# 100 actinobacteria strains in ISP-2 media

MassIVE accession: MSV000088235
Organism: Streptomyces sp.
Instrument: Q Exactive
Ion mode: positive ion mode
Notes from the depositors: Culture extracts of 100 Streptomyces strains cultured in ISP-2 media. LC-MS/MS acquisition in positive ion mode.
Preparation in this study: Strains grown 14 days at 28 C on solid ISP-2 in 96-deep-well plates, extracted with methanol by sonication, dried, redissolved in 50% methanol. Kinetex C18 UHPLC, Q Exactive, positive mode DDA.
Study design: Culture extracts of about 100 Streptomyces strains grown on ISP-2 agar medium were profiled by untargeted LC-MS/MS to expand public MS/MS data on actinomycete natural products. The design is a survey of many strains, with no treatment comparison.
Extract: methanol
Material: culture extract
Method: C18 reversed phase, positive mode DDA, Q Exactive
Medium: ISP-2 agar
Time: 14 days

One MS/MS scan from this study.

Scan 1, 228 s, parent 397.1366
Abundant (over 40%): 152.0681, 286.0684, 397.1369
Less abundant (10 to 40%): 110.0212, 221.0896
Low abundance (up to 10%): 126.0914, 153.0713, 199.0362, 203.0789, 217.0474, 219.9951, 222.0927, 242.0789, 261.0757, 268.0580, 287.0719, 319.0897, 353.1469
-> Best ion formula, uncertain: C19H22N2NaO6+. This ion alone may not settle the call.
